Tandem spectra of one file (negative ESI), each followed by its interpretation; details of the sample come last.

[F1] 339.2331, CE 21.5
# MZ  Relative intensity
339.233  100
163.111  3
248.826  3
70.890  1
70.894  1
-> Composition C23H31O2-; not identified further. Elutes at 21.3 min.

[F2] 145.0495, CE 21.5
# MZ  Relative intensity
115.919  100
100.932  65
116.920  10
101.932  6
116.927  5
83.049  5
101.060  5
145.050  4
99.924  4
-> Likely inorganic or metal-containing ion. The spectrum may be mixed. Elutes at 21.3 min.

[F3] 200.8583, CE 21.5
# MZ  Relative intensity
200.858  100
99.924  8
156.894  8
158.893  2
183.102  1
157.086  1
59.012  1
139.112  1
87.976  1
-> Likely inorganic or metal-containing ion. Elutes at 21.3 min.

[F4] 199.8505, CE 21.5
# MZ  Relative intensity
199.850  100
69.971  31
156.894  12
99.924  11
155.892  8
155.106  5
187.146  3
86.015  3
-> Likely inorganic or metal-containing ion. Elutes at 21.3 min.

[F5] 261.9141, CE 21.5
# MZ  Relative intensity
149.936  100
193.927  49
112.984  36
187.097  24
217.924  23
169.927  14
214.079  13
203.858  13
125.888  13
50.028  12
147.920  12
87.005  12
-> Likely inorganic or metal-containing ion. Elutes at 21.3 min.

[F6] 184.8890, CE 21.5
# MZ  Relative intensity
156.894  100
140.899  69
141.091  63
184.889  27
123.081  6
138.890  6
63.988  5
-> Losses from the precursor: CO to 156.894, CO2 to 140.899. The spectrum may be mixed. Elutes at 21.3 min.

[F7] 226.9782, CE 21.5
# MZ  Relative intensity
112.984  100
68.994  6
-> Likely inorganic or metal-containing ion. This scan alone may not settle the call. Elutes at 21.3 min.

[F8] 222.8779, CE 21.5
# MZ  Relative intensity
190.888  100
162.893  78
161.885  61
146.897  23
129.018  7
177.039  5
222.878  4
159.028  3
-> Likely inorganic or metal-containing ion. Elutes at 21.3 min.

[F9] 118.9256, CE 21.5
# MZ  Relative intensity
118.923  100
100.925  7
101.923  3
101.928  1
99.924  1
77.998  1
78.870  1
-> Likely inorganic or metal-containing ion. Elutes at 21.3 min.

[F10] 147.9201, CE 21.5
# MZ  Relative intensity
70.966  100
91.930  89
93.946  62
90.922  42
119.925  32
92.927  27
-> Likely inorganic or metal-containing ion. Elutes at 21.3 min.

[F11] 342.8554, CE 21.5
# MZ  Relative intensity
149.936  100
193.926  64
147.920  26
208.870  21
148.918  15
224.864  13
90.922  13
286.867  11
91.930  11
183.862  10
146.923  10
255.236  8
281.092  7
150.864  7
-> Likely inorganic or metal-containing ion. Elutes at 21.3 min.

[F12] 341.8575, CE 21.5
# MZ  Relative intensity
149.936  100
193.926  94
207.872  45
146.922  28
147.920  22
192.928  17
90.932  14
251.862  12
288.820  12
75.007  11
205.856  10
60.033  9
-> Likely inorganic or metal-containing ion. Elutes at 21.3 min.

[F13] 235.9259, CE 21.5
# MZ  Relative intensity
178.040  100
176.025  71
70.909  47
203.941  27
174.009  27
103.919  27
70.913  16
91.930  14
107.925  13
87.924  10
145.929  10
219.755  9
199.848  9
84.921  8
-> Likely inorganic or metal-containing ion. This scan alone may not settle the call. The spectrum may be mixed. Elutes at 21.3 min.

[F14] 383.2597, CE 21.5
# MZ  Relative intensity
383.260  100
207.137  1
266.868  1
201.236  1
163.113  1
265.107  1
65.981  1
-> Composition C25H35O3-; not identified further. This scan alone may not settle the call. Elutes at 21.3 min.

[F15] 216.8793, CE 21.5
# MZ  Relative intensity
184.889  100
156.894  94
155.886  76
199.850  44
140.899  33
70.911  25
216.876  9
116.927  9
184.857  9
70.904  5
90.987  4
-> Likely inorganic or metal-containing ion. Elutes at 21.3 min.

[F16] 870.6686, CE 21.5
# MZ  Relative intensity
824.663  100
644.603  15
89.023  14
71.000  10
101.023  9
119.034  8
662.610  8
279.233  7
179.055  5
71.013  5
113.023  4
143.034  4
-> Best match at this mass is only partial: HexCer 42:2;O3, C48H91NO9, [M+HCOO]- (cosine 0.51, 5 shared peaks). Losses from the precursor: CH2O2 to 824.663. Elutes at 21.3 min.

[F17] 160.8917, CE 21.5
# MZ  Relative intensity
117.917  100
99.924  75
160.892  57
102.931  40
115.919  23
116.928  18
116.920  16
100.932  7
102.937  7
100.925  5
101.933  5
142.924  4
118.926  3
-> Likely inorganic or metal-containing ion. The spectrum may be mixed. Elutes at 21.3 min.

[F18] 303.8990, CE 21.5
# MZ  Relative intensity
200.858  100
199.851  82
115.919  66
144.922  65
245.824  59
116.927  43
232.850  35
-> Likely inorganic or metal-containing ion. Elutes at 21.3 min.

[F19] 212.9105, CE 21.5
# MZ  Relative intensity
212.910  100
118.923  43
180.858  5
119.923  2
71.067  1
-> Likely inorganic or metal-containing ion. Elutes at 21.4 min.

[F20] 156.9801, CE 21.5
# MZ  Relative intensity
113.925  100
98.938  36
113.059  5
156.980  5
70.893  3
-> Likely inorganic or metal-containing ion. Elutes at 21.4 min.

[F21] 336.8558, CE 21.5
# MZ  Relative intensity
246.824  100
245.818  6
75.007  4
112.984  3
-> Likely inorganic or metal-containing ion. Elutes at 21.4 min.

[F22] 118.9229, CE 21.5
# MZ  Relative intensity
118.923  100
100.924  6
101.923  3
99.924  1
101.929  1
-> Likely inorganic or metal-containing ion. Elutes at 21.4 min.

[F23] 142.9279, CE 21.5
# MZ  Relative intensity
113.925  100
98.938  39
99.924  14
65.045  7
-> Likely inorganic or metal-containing ion. Elutes at 21.4 min.

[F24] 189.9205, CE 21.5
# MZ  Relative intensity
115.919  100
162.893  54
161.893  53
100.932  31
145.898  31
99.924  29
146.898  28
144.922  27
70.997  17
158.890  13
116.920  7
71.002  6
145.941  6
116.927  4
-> Likely inorganic or metal-containing ion. Elutes at 21.4 min.

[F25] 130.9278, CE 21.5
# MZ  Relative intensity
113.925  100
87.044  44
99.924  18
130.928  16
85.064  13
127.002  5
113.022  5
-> Likely inorganic or metal-containing ion. Elutes at 21.4 min.

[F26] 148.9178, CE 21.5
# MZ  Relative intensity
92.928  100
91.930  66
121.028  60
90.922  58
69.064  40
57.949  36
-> Likely inorganic or metal-containing ion. Elutes at 21.4 min.

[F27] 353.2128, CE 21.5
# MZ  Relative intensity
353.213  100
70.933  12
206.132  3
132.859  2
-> Ion formula probably C23H29O3-. This scan alone may not settle the call. Elutes at 21.4 min.

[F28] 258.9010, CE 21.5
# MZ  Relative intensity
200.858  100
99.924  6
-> Likely inorganic or metal-containing ion. This scan alone may not settle the call. Elutes at 21.4 min.

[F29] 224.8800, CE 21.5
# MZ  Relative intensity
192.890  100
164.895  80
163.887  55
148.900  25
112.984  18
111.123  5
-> Likely inorganic or metal-containing ion. Elutes at 21.4 min.

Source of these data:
Organism or sample type: Solanum lycopersicum
Mass spectrometer: Thermo Q Exactive Plus Orbitrap
Preparation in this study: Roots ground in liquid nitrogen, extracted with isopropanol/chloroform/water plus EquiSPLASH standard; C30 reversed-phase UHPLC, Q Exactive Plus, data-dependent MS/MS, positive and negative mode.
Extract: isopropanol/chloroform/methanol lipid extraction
Method: C30 reversed phase, negative mode
Material: roots
Strain: Moneymaker
Treatment: control (no waterlogging)
Data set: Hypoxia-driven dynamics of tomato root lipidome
